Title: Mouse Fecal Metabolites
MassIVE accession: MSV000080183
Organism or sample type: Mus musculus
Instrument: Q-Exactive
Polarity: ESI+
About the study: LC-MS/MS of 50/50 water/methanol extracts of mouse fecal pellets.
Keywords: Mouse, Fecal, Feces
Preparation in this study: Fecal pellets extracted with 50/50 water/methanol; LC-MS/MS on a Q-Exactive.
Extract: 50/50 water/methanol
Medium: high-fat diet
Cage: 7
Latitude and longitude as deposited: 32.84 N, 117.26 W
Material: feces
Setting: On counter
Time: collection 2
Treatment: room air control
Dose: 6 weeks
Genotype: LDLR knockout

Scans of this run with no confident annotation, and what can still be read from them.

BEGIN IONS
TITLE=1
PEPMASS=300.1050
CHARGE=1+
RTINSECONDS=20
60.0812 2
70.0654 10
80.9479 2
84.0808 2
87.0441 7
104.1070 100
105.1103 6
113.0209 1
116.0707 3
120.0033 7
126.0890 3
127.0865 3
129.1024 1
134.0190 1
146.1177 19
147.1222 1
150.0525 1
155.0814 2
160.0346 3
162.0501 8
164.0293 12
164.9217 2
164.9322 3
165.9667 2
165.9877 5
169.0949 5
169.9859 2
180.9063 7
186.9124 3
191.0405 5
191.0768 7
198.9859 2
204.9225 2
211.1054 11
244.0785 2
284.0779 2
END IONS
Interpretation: Tentative composition C11H19NNaO7+. This ion alone may not settle the call.
Assigned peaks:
  70.0654: C4H8N+
  87.0441: C4H7O2+
  104.1070: C5H14NO+ (C6H5NaO6 lost)
  146.1177: C7H16NO2+ (C4H3NaO5 lost)

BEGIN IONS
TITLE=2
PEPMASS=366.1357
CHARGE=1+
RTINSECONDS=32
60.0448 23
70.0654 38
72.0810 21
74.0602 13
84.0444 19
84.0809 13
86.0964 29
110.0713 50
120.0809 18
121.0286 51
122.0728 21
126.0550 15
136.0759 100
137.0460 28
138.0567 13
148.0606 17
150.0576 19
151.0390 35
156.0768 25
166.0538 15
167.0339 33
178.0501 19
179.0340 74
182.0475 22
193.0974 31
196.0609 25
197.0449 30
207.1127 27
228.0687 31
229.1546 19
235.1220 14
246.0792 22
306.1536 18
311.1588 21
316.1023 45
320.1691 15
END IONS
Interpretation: Small ions: 120.0809 C8H10N+, 86.0964 C5H12N+, 84.0809 C5H10N+, 84.0444 C4H6NO+, 74.0602 C3H8NO+, 72.0810 C4H10N+, 70.0654 C4H8N+, 60.0448 C2H6NO+.

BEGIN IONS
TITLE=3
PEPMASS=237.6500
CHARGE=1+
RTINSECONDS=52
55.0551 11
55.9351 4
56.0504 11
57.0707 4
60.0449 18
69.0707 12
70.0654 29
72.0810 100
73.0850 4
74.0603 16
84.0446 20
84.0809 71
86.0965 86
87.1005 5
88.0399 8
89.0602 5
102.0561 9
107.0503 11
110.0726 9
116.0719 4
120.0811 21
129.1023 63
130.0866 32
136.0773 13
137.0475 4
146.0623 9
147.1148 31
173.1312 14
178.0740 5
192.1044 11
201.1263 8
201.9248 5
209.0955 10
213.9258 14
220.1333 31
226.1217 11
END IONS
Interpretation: No confident match or formula.

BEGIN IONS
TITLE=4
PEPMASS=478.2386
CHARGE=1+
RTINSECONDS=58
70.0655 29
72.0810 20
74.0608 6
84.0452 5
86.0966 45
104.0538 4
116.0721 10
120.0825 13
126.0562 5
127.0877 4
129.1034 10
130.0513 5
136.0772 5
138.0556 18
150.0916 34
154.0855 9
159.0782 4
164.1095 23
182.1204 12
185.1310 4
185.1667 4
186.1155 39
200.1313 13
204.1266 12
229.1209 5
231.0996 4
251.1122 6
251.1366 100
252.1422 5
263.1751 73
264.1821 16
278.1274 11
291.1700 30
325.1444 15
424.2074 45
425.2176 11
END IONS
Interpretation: Mass differences fit 3 H2O to 424.2074. Small ions: 138.0556 C7H8NO2+, 86.0966 C5H12N+, 74.0608 C3H8NO+, 72.0810 C4H10N+, 70.0655 C4H8N+.

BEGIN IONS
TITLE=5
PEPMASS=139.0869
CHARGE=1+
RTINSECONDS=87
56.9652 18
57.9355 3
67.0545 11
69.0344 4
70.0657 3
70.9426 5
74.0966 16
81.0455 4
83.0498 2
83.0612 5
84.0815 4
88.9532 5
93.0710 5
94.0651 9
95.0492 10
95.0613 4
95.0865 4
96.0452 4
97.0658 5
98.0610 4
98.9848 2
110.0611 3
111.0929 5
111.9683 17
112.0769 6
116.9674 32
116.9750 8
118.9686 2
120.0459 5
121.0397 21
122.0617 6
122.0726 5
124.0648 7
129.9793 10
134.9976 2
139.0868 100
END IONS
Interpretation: Likely formula C7H10N2O ([M+H]+, ion C7H11N2O+).

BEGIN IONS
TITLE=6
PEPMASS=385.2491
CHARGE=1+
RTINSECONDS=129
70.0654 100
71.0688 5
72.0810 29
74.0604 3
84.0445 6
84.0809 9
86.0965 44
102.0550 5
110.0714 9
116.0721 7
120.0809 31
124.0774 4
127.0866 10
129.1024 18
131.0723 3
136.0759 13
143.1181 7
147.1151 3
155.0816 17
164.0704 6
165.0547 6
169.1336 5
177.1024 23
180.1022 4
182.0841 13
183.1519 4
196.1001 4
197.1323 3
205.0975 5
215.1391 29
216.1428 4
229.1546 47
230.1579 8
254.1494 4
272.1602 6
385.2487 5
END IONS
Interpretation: Small ions: 120.0809 C8H10N+, 102.0550 C4H8NO2+, 86.0965 C5H12N+, 84.0809 C5H10N+, 84.0445 C4H6NO+, 72.0810 C4H10N+, 70.0654 C4H8N+. Tentative formulas, best first: C23H33N2O3+, score 0.45.

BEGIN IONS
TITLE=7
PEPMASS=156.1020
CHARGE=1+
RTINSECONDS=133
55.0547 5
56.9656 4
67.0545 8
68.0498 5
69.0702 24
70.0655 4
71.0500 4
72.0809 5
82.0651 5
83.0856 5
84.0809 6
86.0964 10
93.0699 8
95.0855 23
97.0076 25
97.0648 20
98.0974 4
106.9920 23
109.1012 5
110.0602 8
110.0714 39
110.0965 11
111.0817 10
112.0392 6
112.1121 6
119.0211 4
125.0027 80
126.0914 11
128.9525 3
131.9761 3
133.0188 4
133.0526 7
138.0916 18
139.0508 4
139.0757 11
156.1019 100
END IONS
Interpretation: Composition C8H14NO2+; not identified further.

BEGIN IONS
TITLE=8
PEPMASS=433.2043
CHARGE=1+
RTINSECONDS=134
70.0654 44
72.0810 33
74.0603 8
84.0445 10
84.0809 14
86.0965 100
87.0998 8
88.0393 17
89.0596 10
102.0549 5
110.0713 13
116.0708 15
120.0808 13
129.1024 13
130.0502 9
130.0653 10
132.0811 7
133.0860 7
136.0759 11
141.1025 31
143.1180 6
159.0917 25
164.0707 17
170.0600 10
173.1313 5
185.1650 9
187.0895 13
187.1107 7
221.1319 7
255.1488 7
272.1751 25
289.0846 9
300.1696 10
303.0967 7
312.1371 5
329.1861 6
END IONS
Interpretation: [M+H]+ of C21H28N4O6; a weak lead is CCC(C)C(N)C(=O)NC(Cc1c[nH]c2ccccc12)C(=O)NC(CC(=O)O)C(=O)O or something close to it.
Possible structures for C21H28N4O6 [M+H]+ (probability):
  CCC(C)C(N)C(=O)NC(Cc1c[nH]c2ccccc12)C(=O)NC(CC(=O)O)C(=O)O, p=34%
  CC(C)CC(N)C(=O)NC(Cc1c[nH]c2ccccc12)C(=O)NC(CC(=O)O)C(=O)O, p=17%
  not listed, p=49%
Assigned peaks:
  70.0654: C4H8N+
  72.0810: C4H10N+
  74.0603: C3H8NO+
  84.0445: C4H6NO+
  84.0809: C5H10N+
  86.0965: C5H12N+
  88.0393: C3H6NO2+
  102.0549: C4H8NO2+
  110.0713: C5H8N3+
  116.0708: C5H10NO2+
  120.0808: C8H10N+
  129.1024: C6H13N2O+
  130.0502: C5H8NO3+
  130.0653: C9H8N+
  132.0811: C9H10N+
  136.0759: C8H10NO+
  141.1025: C7H13N2O+
  143.1180: C7H15N2O+
  159.0917: C10H11N2+
  164.0707: C9H10NO2+
  170.0600: C11H8NO+
  185.1650: C10H21N2O+
  221.1319: C17H17+
  255.1488: C16H19N2O+ (C5H10N2O5 lost)
  272.1751: C16H22N3O+ (C5H7NO5 lost)
  289.0846: C19H13O3+ (C2H16N4O3 lost)
  300.1696: C17H22N3O2+ (C4H7NO4 lost)
  303.0967: C15H15N2O5+ (C6H14N2O lost)
  329.1861: C19H25N2O3+ (C2H4N2O3 lost)

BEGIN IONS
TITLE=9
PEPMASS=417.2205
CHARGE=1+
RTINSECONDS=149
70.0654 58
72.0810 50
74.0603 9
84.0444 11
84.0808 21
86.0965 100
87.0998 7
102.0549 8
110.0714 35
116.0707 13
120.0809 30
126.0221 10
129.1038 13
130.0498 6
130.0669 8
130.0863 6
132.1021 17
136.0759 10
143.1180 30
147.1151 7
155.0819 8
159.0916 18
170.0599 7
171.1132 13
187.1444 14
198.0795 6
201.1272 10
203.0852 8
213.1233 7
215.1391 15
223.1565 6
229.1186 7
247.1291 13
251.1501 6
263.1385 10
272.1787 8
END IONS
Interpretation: Small ions: 159.0916 C10H11N2+, 130.0498 C5H8NO3+, 120.0809 C8H10N+, 116.0707 C5H10NO2+, 102.0549 C4H8NO2+, 86.0965 C5H12N+, 84.0808 C5H10N+, 84.0444 C4H6NO+, 74.0603 C3H8NO+, 72.0810 C4H10N+, 70.0654 C4H8N+.

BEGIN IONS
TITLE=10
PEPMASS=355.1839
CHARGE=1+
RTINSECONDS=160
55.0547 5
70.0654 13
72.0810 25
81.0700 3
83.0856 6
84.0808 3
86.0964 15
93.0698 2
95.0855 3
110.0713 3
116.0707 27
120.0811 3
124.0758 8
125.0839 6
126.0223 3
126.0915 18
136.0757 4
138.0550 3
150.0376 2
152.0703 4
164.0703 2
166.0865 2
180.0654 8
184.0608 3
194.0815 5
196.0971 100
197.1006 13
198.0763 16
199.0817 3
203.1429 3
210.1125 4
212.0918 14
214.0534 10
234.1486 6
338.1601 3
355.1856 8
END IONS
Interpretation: Small ions: 116.0707 C5H10NO2+, 86.0964 C5H12N+, 83.0856 C6H11+, 72.0810 C4H10N+, 70.0654 C4H8N+.

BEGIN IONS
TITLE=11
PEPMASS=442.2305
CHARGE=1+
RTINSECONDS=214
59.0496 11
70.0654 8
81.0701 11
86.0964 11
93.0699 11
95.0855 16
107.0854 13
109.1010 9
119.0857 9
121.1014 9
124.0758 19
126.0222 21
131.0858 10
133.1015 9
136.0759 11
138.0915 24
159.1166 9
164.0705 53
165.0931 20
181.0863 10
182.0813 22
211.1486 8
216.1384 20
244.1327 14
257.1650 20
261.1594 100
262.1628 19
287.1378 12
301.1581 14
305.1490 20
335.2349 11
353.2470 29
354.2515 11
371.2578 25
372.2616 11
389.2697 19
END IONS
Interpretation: Small ions: 159.1166 C12H15+, 133.1015 C10H13+, 131.0858 C10H11+, 121.1014 C9H13+, 119.0857 C9H11+, 109.1010 C8H13+, 107.0854 C8H11+, 95.0855 C7H11+, 93.0699 C7H9+, 86.0964 C5H12N+, 81.0701 C6H9+, 70.0654 C4H8N+, 59.0496 C3H7O+.

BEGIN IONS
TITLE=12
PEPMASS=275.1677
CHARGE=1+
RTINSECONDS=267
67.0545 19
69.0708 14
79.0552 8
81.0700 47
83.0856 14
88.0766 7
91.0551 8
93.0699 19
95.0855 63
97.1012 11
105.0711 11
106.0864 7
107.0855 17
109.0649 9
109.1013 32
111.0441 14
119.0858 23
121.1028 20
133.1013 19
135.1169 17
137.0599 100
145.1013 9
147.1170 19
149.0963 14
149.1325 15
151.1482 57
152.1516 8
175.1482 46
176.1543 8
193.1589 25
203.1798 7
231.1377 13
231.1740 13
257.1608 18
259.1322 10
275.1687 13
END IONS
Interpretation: Tentative formulas, best first: C14H27O3S+, score 0.54. If right, neutral C14H26O3S, [M+H]+. If C14H27O3S+: fragment formulas: 193.1589 C13H21O+, 175.1482 C13H19+, 151.1482 C11H19+, 149.1325 C11H17+, 149.0963 C10H13O+, 147.1170 C11H15+, 145.1013 C11H13+, 137.0599 C8H9O2+, 135.1169 C10H15+, 133.1013 C10H13+, 119.0858 C9H11+, 111.0441 C6H7O2+, 109.1013 C8H13+, 109.0649 C7H9O+, 107.0855 C8H11+, 97.1012 C7H13+, 95.0855 C7H11+, 93.0699 C7H9+, 91.0551 C7H7+, 83.0856 C6H11+, 81.0700 C6H9+, 79.0552 C6H7+, 69.0708 C5H9+, 67.0545 C5H7+.

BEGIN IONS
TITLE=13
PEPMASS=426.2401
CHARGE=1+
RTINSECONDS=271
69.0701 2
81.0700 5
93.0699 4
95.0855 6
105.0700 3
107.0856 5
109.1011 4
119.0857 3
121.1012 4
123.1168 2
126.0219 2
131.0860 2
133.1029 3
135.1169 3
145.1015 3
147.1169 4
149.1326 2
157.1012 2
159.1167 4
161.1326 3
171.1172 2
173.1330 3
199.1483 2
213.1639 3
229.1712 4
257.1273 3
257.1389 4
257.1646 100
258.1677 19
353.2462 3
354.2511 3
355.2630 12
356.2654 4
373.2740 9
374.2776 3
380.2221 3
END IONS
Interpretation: Small ions: 95.0855 C7H11+, 81.0700 C6H9+.

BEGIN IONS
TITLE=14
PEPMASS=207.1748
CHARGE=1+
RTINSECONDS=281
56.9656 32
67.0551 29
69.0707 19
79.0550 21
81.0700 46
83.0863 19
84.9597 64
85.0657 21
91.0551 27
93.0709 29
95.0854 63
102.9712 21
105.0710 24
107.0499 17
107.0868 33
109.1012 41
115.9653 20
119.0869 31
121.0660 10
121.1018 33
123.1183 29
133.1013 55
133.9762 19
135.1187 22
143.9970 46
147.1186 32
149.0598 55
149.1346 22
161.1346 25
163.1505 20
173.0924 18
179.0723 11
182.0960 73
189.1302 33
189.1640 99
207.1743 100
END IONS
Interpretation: Composition C14H23O+; not identified further. This ion alone may not settle the call.

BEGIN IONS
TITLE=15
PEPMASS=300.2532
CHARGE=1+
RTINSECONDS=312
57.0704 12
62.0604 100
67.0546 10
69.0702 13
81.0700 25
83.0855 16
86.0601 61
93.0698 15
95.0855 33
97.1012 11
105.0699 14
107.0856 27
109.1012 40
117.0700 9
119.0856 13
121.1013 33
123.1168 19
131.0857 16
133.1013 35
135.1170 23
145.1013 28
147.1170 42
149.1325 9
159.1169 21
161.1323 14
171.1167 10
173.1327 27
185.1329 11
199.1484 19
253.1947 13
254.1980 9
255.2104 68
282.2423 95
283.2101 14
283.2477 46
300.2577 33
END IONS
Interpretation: Mass differences fit H2O to 282.2423. Small ions: 123.1168 C9H15+, 109.1012 C8H13+, 97.1012 C7H13+, 95.0855 C7H11+, 93.0698 C7H9+, 86.0601 C4H8NO+, 83.0855 C6H11+, 81.0700 C6H9+, 69.0702 C5H9+, 67.0546 C5H7+, 62.0604 C2H8NO+, 57.0704 C4H9+.

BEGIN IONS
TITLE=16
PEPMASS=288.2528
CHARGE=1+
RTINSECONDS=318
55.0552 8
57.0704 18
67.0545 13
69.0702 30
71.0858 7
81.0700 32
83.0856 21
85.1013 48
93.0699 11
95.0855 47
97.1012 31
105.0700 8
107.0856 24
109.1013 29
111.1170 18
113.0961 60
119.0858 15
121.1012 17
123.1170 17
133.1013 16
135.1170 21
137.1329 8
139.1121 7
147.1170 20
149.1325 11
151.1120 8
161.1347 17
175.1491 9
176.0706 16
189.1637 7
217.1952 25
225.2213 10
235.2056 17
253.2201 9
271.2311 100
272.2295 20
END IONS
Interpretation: Likely formula C16H30O3 ([M+NH4]+, ion C16H34NO3+).
Assigned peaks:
  55.0552: C4H7+
  57.0704: C4H9+
  67.0545: C5H7+
  69.0702: C5H9+
  71.0858: C5H11+
  81.0700: C6H9+
  83.0856: C6H11+
  85.1013: C6H13+
  93.0699: C7H9+ (C9H25NO3 lost)
  95.0855: C7H11+ (C9H23NO3 lost)
  97.1012: C7H13+ (C9H21NO3 lost)
  105.0700: C8H9+ (C8H25NO3 lost)
  107.0856: C8H11+ (C8H23NO3 lost)
  109.1013: C8H13+ (C8H21NO3 lost)
  111.1170: C8H15+ (C8H19NO3 lost)
  113.0961: C7H13O+ (C9H21NO2 lost)
  119.0858: C9H11+ (C7H23NO3 lost)
  121.1012: C9H13+ (C7H21NO3 lost)
  123.1170: C9H15+ (C7H19NO3 lost)
  133.1013: C10H13+ (C6H21NO3 lost)
  135.1170: C10H15+ (C6H19NO3 lost)
  137.1329: C10H17+ (C6H17NO3 lost)
  139.1121: C9H15O+ (C7H19NO2 lost)
  147.1170: C11H15+ (C5H19NO3 lost)
  149.1325: C11H17+ (C5H17NO3 lost)
  151.1120: C10H15O+ (C6H19NO2 lost)
  175.1491: C13H19+ (C3H15NO3 lost)
  189.1637: C14H21+ (C2H13NO3 lost)
  217.1952: C16H25+ (H9NO3 lost)
  225.2213: C15H29O+ (CH5NO2 lost)
  235.2056: C16H27O+ (2 H2O + NH3 lost)
